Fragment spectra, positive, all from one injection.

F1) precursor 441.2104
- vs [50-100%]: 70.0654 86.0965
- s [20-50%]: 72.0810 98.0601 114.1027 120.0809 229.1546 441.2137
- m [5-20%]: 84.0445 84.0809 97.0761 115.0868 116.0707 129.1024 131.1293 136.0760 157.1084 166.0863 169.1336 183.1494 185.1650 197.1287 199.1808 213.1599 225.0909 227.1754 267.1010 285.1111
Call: Tentatively CCC(C)C(N)C(=O)NC(C(=O)NC(Cc1c[nH]c2ccccc12)C(=O)O)C(C)O or a related isomer (C21H30N4O5, [M+Na]+). This ion alone may not settle the call. (p = 0.51). RT = 2.6 min

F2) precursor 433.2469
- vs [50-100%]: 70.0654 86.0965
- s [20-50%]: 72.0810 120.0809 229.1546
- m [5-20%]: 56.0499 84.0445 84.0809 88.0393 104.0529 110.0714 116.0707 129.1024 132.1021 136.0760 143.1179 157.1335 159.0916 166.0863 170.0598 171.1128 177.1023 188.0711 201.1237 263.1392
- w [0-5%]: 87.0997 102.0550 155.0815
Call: Tentative composition C22H33N4O5+. This ion alone may not settle the call. (p = 0.87). RT = 2.7 min

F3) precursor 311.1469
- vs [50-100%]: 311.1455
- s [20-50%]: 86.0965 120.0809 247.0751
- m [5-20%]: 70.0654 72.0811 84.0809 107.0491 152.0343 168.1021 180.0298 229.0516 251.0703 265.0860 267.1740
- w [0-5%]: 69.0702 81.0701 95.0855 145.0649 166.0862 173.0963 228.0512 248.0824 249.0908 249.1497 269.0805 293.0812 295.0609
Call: By mass alone: 120.0809 C8H10N+, 86.0965 C5H12N+, 84.0809 C5H10N+. RT = 2.8 min

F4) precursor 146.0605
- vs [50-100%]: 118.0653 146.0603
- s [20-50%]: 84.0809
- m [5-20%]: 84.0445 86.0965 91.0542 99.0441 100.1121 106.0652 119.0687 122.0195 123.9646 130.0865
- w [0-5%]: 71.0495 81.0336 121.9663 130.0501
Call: Mass differences fit CO to 118.0653. Composition C9H8NO+; not identified further. RT = 2.7 min

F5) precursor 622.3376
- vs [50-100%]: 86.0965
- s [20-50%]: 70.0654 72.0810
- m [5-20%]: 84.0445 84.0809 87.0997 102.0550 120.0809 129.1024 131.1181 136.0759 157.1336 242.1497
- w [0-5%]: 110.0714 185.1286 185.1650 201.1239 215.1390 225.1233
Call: By mass alone: 86.0965 C5H12N+, 72.0810 C4H10N+, 70.0654 C4H8N+. RT = 2.5 min

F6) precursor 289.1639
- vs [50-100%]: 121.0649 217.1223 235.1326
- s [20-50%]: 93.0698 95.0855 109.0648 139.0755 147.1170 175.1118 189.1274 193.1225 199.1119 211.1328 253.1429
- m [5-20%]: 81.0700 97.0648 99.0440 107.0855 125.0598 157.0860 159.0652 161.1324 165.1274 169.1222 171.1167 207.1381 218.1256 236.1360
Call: Mass differences fit 2 H2O to 253.1429, 3 H2O to 235.1326. By mass alone: 147.1170 C11H15+, 95.0855 C7H11+, 93.0698 C7H9+. RT = 2.8 min

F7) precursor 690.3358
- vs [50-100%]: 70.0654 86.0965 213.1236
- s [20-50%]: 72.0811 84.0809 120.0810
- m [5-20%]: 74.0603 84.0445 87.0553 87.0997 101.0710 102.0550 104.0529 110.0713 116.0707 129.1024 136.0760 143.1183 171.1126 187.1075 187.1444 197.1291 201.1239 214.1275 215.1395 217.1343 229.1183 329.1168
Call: Tentative composition C30H52N5O11S+. This scan alone may not settle the call. (p = 0.88). RT = 2.7 min

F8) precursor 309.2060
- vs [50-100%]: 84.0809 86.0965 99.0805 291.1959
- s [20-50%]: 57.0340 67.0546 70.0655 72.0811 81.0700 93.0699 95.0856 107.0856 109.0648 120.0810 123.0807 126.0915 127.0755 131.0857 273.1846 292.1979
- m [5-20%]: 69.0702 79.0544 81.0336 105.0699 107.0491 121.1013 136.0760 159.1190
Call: Mass differences fit H2O to 291.1959, 2 H2O to 273.1846. By mass alone: 86.0965 C5H12N+, 84.0809 C5H10N+, 81.0700 C6H9+. RT = 2.7 min

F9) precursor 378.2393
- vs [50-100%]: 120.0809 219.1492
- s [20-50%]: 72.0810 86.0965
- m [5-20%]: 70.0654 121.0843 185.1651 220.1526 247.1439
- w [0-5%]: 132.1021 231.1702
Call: Tentatively Phe-Leu-Val, CC(C)CC(NC(=O)C(N)Cc1ccccc1)C(=O)NC(C(=O)O)C(C)C or a related isomer (C20H31N3O4, [M+H]+). (p = 0.53). RT = 2.8 min

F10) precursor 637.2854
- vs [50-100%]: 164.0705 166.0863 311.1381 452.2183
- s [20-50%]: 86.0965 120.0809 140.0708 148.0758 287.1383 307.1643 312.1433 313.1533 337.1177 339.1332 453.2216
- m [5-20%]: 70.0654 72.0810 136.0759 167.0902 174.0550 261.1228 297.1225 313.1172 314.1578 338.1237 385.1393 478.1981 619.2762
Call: Tentative composition C33H41N4O9+. (p = 0.74). RT = 2.7 min

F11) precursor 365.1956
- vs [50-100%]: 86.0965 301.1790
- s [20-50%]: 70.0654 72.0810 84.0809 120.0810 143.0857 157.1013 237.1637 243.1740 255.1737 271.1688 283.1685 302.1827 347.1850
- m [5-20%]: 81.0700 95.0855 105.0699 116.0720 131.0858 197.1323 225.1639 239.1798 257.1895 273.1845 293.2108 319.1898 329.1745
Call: Mass differences fit H2O to 347.1850, 2 H2O to 329.1745, CH2O2 to 319.1898, CH2O2 + H2O to 301.1790. By mass alone: 86.0965 C5H12N+, 72.0810 C4H10N+, 70.0654 C4H8N+. RT = 2.8 min

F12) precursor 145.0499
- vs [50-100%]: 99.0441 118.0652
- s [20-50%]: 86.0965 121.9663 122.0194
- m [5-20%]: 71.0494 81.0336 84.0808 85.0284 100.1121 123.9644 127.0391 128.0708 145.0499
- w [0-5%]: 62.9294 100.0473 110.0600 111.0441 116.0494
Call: Mass differences fit H2O to 127.0391, CH2O2 to 99.0441, C2H2O3 to 71.0494. By mass alone: 85.0284 C4H5O2+. RT = 2.7 min

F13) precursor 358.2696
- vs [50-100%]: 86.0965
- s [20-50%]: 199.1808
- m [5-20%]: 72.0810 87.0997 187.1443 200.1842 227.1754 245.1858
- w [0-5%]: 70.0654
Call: Likely formula C18H35N3O4 ([M+H]+, ion C18H36N3O4+). (p = 0.98). RT = 2.8 min.
Chance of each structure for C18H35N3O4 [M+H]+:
Leu-leu-leu, CC(C)CC(N)C(=O)NC(CC(C)C)C(=O)NC(CC(C)C)C(=O)O 0.15
Ile-Ile-Ile, CCC(C)C(N)C(=O)NC(C(=O)NC(C(=O)O)C(C)CC)C(C)CC 0.04
not listed 0.81

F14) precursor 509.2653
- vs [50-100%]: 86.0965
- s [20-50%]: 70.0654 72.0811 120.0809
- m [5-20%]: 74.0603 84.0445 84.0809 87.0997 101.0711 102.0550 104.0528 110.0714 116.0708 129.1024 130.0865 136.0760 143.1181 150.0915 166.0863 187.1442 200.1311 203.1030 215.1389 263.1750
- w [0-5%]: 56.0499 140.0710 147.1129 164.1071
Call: By mass alone: 86.0965 C5H12N+, 72.0811 C4H10N+, 70.0654 C4H8N+. RT = 2.7 min

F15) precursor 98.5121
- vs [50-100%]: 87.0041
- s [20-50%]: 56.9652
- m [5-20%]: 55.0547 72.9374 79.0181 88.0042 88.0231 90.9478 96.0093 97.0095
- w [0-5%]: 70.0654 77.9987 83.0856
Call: Unknown. RT = 2.5 min

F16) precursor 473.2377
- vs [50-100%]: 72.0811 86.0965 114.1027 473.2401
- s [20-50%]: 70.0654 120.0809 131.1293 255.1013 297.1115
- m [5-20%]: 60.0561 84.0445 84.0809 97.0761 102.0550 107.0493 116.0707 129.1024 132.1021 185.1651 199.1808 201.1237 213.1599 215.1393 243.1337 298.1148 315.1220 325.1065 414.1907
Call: Likely formula C24H32N4O6 ([M+H]+, ion C24H33N4O6+). This scan alone may not settle the call. (p = 0.88). RT = 2.6 min

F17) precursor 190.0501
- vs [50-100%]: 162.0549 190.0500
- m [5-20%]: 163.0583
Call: Mass differences fit CO to 162.0549. [M+H]+ of C10H7NO3, probably Kynurenic acid, O=C(O)c1cc(=O)c2ccccc2[nH]1. (p = 0.79). RT = 2.8 min.
Chance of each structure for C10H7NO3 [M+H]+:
Kynurenic acid, O=C(O)c1cc(=O)c2ccccc2[nH]1 0.79
8-hydroxy-2-quinolinecarboxylic acid, O=C(O)c1ccc2cccc(O)c2n1 0.05
not listed 0.16

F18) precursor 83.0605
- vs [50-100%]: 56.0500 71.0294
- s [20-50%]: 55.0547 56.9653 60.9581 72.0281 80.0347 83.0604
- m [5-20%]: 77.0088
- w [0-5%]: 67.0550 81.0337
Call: Mass differences fit HCN to 56.0500. Composition C4H7N2+; not identified further. This scan alone may not settle the call. Much of the strong signal is not assigned to this ion. RT = 2.7 min

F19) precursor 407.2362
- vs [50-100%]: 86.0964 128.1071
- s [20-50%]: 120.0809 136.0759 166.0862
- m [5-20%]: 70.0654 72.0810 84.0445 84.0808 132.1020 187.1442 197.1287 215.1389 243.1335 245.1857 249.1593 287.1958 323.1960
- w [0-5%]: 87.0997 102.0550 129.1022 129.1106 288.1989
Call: By mass alone: 120.0809 C8H10N+, 86.0964 C5H12N+, 70.0654 C4H8N+. RT = 2.6 min

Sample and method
Source: Mus musculus
Acquired on: Q-Exactive
Preparation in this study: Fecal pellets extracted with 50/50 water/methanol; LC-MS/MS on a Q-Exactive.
Dose: 6 weeks
Cage: 7
Treatment: room air control
Medium: high-fat diet
Setting: On counter
Extract: 50/50 water/methanol
Genotype: LDLR knockout
Latitude and longitude as deposited: 32.84 N, 117.26 W
Time: collection 1
Material: feces
Title: Mouse Fecal Metabolites
